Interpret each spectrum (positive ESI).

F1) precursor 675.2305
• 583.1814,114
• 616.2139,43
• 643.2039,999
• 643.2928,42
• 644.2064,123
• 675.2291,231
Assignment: Neutral losses: CH4O to 643.2039. Candidate ion formulas, none certain: C33H39O15+ (81% of fragment height). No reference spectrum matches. Elutes at 3.7 min.

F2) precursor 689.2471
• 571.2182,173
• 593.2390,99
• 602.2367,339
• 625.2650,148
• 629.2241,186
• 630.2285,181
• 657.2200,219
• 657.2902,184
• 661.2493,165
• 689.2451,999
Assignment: Neutral losses: CO to 661.2493, CH4O to 657.2200, C2H4O2 to 629.2241. Candidate ion formulas, none certain: C38H38N2NaO9+ (86% of fragment height); C31H45O15S+ (83% of fragment height). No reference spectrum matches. Elutes at 3.6 min.

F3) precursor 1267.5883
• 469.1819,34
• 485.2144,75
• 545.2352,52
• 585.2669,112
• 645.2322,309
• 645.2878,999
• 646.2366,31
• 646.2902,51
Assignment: Composition C64H92NaO24+; not identified further. Some main peaks are unassigned, so the spectrum may be mixed. Elutes at 3.6 min.

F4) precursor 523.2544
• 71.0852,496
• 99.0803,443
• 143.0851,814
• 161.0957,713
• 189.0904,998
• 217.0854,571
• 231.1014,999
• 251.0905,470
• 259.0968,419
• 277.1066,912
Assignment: Likely formula C27H38O10 ([M+H]+, ion C27H39O10+). (p = 0.70). Elutes at 3.6 min.
Peak formulas, by exact mass: 71.0852: C5H11+ | 99.0803: C6H11O+ | 143.0851: C11H11+ | 161.0957: C11H13O+ | 189.0904: C12H13O2+ | 217.0854: C13H13O3+ | 231.1014: C14H15O3+ | 251.0905: C13H15O5+ | 259.0968: C15H15O4+ | 277.1066: C15H17O5+

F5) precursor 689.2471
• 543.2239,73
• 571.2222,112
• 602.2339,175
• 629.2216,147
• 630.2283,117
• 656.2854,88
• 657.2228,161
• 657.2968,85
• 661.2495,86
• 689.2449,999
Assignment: Neutral losses: CO to 661.2495, C2H4O2 to 629.2216. Candidate ion formulas, none certain: C38H38N2NaO9+ (73% of fragment height). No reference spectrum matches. Elutes at 3.7 min.

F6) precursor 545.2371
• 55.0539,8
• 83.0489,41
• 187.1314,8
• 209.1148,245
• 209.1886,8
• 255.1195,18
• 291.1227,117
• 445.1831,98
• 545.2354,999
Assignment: [M+Na]+ of C27H38O10, probably Neohelmanthicin C, CC=C(C)C(=O)OC(c1cc(OC)c2c(c1)OCO2)C(C)OC(=O)C(C)(O)C(C)OC(=O)CCCCC. Likely class: Benzodioxoles. (p = 0.73). Elutes at 3.7 min.
Structure candidates for C27H38O10 [M+Na]+, most likely first: Neohelmanthicin C, CC=C(C)C(=O)OC(c1cc(OC)c2c(c1)OCO2)C(C)OC(=O)C(C)(O)C(C)OC(=O)CCCCC 0.73 | none of these 0.27
Peak formulas, by exact mass: 83.0489: C5H7O+ | 255.1195: C11H20NaO5+ | 291.1227: C16H19O5+ | 545.2354: precursor

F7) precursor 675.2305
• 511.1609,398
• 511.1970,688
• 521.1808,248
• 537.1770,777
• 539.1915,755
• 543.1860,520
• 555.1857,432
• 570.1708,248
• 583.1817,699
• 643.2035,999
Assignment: Neutral losses: CH4O to 643.2035, C5H8O4 to 543.1860. Candidate ion formulas, none certain: C33H39O15+ (96% of fragment height). If right, neutral C33H38O15, [M+H]+. Under C33H39O15+: peaks explained: 643.2035 C32H35O14+, 583.1817 C30H31O12+, 555.1857 C29H31O11+, 543.1860 C28H31O11+. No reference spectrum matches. Elutes at 3.7 min.

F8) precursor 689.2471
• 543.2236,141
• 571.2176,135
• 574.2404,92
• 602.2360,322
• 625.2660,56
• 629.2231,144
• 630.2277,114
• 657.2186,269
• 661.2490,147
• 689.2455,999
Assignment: Neutral losses: CO to 661.2490, CH4O to 657.2186, C2H4O2 to 629.2231. Candidate ion formulas, none certain: C34H41O15+ (93% of fragment height). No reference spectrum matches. Elutes at 3.7 min.

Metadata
Sample origin: Thapsia garganica
Preparation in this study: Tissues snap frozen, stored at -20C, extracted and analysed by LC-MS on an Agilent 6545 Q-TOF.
Data set: Thapsia Chemical Defense
Repository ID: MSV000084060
